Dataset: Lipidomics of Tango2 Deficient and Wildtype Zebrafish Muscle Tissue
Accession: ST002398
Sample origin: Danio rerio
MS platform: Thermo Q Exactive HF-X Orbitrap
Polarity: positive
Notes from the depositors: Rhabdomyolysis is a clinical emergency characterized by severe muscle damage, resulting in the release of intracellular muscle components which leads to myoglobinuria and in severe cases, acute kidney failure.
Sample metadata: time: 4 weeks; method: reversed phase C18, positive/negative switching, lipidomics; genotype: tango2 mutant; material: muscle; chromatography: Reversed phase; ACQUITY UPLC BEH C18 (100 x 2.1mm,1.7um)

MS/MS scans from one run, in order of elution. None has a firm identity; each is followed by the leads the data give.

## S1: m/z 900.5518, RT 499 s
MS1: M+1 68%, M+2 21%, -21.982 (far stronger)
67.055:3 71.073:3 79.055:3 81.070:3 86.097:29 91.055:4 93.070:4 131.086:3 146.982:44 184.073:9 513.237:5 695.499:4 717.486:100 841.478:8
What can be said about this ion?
Probably PC 44:12, C52H80NO8P, as [M+Na]+.
Annotated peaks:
- 146.982: C2H5NaO4P+
- 86.097: C5H12N+

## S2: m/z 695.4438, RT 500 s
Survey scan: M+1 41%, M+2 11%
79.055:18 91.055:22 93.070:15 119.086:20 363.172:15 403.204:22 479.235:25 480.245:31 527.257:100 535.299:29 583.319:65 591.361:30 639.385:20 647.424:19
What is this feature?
Losses from the precursor: C4H8 to 639.385. Low-mass fragments fit 119.086 C9H11+, 93.070 C7H9+, 91.055 C7H7+, 79.055 C6H7+. Formula: undetermined. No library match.

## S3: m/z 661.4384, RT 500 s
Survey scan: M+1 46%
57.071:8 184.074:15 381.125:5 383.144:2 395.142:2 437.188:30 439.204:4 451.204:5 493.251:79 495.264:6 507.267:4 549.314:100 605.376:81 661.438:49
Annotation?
Losses from the precursor: C4H8 to 605.376. Low-mass fragments fit 57.071 C4H9+. Formula candidates: C44H57N2O3+, score 0.18. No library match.

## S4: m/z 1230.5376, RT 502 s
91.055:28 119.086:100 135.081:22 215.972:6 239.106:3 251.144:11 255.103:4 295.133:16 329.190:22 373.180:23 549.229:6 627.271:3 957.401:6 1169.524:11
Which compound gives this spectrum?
Tentative composition C79H76NO12+.
Chance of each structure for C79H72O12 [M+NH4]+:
- CC(C)(c1ccccc1)c1ccc(OC(=O)Oc2ccc(C(C)(C)c3ccc(OC(=O)Oc4ccc(C(C)(C)c5ccc(OC(=O)Oc6ccc(C(C)(C)c7ccc(OC(=O)Oc8ccc(C(C)(C)c9ccccc9)cc8)cc7)cc6)cc5)cc4)cc3)cc2)cc1 (in silico) 0.13
- something else 0.87
Annotated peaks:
- 1169.524: C78H73O10+
- 957.401: C63H57O9+
- 373.180: C25H25O3+
- 329.190: C24H25O+
- 295.133: C19H19O3+
- 251.144: C18H19O+
- 135.081: C9H11O+
- 119.086: C9H11+
- 91.055: C7H7+

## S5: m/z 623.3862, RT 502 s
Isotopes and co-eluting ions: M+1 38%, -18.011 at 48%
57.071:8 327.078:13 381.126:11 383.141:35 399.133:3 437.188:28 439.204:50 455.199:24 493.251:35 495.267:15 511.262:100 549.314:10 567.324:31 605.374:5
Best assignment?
Losses from the precursor: C4H8 to 567.324. Low-mass fragments fit 57.071 C4H9+. Formula candidates: C31H61O8P2+, score 0.37; C40H51N2O4+, score 0.08. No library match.

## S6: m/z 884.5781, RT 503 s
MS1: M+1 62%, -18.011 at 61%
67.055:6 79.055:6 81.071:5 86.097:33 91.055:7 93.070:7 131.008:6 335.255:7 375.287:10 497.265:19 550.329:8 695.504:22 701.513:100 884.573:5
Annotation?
Low-mass fragments fit 93.070 C7H9+, 91.055 C7H7+, 86.097 C5H12N+, 79.055 C6H7+, 67.055 C5H7+. Formula: undetermined. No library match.

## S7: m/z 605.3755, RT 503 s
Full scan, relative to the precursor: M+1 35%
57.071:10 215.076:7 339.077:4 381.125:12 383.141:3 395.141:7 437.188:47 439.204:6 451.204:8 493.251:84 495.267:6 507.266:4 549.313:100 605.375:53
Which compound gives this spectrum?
Losses from the precursor: C4H8 to 549.313. Low-mass fragments fit 57.071 C4H9+. Formula candidates: C31H59O7P2+, score 0.12. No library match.

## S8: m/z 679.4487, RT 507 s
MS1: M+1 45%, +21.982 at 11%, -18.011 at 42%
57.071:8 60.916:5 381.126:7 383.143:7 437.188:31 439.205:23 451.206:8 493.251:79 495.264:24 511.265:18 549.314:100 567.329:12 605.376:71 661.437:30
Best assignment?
Formula candidates: C44H59N2O4+, score 0.59. If right, neutral C44H58N2O4, [M+H]+. Under C44H59N2O4+: fragments: 661.437 C44H57N2O3+, 605.376 C40H49N2O3+, 549.314 C36H41N2O3+, 493.251 C32H33N2O3+, 439.205 C28H27N2O3+, 437.188 C28H25N2O3+, 381.126 C24H17N2O3+, 57.071 C4H9+. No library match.
